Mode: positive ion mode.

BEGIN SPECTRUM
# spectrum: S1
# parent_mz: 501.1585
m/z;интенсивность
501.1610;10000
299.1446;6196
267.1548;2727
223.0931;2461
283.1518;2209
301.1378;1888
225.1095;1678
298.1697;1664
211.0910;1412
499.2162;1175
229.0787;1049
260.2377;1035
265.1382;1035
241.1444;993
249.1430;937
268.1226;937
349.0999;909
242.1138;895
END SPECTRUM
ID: Ion formula probably C20H30NaO13+. This ion alone may not settle the call. Estimated probability 0.53. Retention time: 2.1 min.
Assigned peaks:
223.0931 C10H16NaO4+
225.1095 C10H18NaO4+
241.1444 C13H21O4+
283.1518 C13H24NaO5+
299.1446 C13H24NaO6+
349.0999 C10H21O13+
501.1610 C20H30NaO13+ (precursor)

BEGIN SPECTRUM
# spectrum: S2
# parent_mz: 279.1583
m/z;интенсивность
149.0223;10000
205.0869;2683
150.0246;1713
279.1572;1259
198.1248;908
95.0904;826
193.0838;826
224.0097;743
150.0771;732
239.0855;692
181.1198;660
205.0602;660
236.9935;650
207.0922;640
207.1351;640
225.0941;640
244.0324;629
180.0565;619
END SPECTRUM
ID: [M+H]+ of C16H22O4; a weak lead is Dibutyl phthalate, CCCCOC(=O)c1ccccc1C(=O)OCCCC or something close to it. Estimated probability 0.52. Retention time: 2.1 min.
Assigned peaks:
149.0223 C8H5O3+
205.0869 C12H13O3+
279.1572 C16H23O4+ (precursor)
Candidates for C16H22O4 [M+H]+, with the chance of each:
Dibutyl phthalate, CCCCOC(=O)c1ccccc1C(=O)OCCCC 0.24
Diisobutyl phthalate, CC(C)COC(=O)c1ccccc1C(=O)OCC(C)C 0.04
Octyl hydrogen phthalate, CCCCCCCCOC(=O)c1ccccc1C(=O)O 0.03
something else 0.69

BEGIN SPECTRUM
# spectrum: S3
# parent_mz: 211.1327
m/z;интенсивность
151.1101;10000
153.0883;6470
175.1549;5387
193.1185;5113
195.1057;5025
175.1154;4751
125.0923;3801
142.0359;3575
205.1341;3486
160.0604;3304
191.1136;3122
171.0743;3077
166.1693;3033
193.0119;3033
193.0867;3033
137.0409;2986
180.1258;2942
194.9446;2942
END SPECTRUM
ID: The ion is C12H19O3+. Much of the strong signal is not assigned to this ion. Retention time: 2.1 min.

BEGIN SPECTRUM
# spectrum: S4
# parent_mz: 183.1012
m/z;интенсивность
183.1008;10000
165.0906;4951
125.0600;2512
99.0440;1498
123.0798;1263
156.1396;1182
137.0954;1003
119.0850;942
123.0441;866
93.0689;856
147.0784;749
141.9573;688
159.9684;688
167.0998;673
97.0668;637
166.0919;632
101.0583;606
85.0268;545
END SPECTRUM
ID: Likely formula C10H14O3 ([M+H]+, ion C10H15O3+). Estimated probability 0.79. Retention time: 2.2 min.
Assigned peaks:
93.0689 C7H9+
99.0440 C5H7O2+
119.0850 C9H11+
123.0441 C7H7O2+
123.0798 C8H11O+
125.0600 C7H9O2+
137.0954 C9H13O+
165.0906 C10H13O2+
183.1008 C10H15O3+ (precursor)

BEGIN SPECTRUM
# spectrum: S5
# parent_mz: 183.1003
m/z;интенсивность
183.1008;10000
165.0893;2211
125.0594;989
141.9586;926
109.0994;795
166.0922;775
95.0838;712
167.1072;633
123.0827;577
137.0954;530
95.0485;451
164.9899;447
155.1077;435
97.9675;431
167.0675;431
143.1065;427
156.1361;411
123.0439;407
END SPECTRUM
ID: Precursor loses H2O to 165.0893, CH2O2 to 137.0954, C2H2O3 to 109.0994. No formula scored well. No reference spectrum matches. Retention time: 2.0 min.

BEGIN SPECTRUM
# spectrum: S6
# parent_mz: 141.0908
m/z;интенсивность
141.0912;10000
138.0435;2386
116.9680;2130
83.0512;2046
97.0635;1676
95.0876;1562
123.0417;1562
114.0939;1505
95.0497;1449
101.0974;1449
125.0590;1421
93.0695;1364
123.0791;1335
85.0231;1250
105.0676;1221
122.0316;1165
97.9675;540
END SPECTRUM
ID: The ion is C8H13O2+. Retention time: 2.0 min.

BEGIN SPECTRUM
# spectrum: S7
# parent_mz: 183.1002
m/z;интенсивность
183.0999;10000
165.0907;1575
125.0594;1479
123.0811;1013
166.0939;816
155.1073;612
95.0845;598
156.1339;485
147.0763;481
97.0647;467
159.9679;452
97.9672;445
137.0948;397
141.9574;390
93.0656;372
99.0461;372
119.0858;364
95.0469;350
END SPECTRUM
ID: Precursor loses CH2O2 to 137.0948. By mass alone: 155.1073 C9H15O2+, 123.0811 C8H11O+, 119.0858 C9H11+. No formula scored well. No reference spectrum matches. Retention time: 2.0 min.

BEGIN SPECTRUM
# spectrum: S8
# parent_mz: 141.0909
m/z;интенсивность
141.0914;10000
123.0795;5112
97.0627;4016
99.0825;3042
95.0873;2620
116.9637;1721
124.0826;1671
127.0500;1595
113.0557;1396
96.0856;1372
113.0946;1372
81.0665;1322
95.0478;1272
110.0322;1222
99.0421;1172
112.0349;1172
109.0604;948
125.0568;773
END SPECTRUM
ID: The ion is C8H13O2+. Retention time: 2.1 min.

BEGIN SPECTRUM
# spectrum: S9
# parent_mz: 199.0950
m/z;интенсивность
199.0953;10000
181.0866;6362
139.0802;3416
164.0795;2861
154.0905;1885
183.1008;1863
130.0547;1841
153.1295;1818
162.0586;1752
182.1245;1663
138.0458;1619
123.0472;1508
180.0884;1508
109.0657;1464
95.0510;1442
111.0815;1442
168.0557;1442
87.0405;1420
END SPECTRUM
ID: No formula scored well. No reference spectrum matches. Retention time: 2.0 min.

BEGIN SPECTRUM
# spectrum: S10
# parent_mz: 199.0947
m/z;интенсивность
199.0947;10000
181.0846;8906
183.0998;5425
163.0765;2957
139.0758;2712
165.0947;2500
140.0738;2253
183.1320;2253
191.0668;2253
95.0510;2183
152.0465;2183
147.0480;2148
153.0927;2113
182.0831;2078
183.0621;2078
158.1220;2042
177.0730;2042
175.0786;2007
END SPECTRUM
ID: Precursor loses H2O to 181.0846. No formula scored well. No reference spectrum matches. Retention time: 2.0 min.

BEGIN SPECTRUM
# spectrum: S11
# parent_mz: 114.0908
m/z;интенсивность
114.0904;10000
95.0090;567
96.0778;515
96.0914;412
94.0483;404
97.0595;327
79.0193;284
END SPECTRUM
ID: The ion is C6H12NO+. This scan alone may not settle the call. Retention time: 2.0 min.

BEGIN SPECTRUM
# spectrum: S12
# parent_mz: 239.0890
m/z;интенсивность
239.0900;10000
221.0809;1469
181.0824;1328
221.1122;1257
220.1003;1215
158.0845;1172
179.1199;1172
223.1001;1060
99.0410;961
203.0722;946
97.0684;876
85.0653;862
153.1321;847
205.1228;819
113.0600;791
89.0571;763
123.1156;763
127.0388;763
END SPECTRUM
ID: Ion formula probably C10H16NaO5+. Retention time: 2.0 min.

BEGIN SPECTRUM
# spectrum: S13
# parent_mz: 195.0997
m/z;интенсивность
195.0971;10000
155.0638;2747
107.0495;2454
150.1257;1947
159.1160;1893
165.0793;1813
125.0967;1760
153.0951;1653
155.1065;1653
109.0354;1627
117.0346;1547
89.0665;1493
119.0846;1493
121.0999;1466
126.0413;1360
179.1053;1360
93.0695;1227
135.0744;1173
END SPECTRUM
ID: Precursor loses C2H2O3 to 121.0999. By mass alone: 125.0967 C8H13O+, 93.0695 C7H9+. No formula scored well. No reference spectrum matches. Retention time: 2.1 min.

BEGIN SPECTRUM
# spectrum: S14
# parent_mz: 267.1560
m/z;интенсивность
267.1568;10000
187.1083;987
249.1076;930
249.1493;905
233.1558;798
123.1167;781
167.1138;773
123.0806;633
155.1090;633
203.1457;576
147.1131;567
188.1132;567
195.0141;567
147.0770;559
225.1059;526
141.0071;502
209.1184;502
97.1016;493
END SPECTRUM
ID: Ion formula probably C13H24NaO4+. This scan alone may not settle the call. Retention time: 2.0 min.

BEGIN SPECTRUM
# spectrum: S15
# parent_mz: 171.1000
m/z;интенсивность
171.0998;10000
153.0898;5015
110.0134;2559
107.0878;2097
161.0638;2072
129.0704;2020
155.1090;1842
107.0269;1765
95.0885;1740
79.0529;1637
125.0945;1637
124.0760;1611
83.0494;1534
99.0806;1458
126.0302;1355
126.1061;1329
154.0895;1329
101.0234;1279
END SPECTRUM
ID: Precursor loses H2O to 153.0898, CH2O2 to 125.0945. By mass alone: 124.0760 C7H10NO+, 101.0234 C4H5O3+. No formula scored well. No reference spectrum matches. Retention time: 2.1 min.

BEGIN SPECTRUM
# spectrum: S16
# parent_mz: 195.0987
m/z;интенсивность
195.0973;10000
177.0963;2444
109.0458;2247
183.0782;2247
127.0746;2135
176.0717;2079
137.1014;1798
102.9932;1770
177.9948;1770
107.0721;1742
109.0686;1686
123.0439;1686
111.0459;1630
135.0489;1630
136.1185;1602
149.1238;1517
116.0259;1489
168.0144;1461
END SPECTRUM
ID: No formula scored well. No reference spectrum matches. Retention time: 2.1 min.

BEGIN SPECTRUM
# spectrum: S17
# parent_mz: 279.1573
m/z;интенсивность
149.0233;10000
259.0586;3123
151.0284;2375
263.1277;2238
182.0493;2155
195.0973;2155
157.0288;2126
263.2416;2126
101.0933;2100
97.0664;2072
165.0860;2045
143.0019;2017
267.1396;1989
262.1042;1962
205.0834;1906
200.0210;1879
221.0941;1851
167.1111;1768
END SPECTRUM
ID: Ion formula probably C14H24NaO4+. Much of the strong signal is not assigned to this ion. Retention time: 2.1 min.

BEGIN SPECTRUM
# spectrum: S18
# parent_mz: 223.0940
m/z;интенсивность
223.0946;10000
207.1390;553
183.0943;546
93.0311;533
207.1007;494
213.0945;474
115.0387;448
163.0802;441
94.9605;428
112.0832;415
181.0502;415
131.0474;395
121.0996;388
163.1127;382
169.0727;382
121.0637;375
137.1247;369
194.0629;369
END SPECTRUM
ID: Ion formula probably C10H16NaO4+. This scan alone may not settle the call. Retention time: 2.0 min.

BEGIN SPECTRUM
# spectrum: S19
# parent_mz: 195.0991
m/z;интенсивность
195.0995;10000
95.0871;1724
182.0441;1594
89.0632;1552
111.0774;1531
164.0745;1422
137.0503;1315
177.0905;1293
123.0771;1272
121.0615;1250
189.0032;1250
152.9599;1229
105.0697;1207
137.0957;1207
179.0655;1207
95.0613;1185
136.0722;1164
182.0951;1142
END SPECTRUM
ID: Ion formula probably C9H16NaO3+. Retention time: 2.0 min.

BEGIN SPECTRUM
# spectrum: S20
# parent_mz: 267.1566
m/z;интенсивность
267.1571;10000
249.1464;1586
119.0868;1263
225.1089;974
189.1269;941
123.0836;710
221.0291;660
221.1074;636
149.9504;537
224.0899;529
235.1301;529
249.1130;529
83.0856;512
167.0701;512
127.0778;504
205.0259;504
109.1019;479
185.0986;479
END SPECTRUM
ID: Ion formula probably C13H24NaO4+. This scan alone may not settle the call. Retention time: 2.0 min.

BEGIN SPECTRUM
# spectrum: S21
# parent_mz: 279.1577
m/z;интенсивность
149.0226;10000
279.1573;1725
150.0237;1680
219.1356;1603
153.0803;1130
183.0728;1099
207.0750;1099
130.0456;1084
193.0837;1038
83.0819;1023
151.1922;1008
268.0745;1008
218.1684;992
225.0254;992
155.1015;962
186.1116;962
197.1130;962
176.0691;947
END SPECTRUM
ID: The ion is C16H23O4+. This scan alone may not settle the call. Retention time: 2.1 min.

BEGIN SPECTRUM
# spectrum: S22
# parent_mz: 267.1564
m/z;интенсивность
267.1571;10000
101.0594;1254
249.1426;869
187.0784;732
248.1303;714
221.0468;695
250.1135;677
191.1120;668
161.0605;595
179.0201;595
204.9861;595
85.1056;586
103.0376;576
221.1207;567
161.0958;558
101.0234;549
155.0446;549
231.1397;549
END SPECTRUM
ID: Ion formula probably C13H24NaO4+. This scan alone may not settle the call. Retention time: 2.0 min.

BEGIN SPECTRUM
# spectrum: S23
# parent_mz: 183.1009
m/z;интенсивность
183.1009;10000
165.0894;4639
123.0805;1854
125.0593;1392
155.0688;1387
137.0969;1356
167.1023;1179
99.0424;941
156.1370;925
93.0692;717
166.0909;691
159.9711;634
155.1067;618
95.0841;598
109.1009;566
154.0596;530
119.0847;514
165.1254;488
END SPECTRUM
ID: The ion is C10H15O3+. This scan alone may not settle the call. Retention time: 2.2 min.

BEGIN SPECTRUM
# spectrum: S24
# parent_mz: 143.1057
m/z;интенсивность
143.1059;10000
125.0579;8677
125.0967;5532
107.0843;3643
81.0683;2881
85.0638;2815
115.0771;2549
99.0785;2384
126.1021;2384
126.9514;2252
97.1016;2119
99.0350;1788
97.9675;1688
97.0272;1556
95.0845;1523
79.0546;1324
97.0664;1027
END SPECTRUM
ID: Precursor loses 2 H2O to 107.0843. By mass alone: 125.0967 C8H13O+, 97.1016 C7H13+. No formula scored well. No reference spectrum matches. Retention time: 2.2 min.

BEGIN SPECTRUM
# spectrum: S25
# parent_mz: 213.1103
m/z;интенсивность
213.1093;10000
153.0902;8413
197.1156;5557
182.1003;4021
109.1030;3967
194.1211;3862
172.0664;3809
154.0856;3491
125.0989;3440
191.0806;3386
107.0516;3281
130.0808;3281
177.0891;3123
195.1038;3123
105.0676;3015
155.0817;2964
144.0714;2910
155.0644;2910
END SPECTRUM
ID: Ion formula probably C9H18NaO4+. This ion alone may not settle the call. Much of the strong signal is not assigned to this ion. Retention time: 2.2 min.

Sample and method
Listed for the study as a whole: Homo sapiens, environmental samples
Mass spectrometer: maXis
Preparation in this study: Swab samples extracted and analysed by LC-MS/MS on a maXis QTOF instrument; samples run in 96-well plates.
Material: house floor surface
Data set: Amazon skin and environmental samples
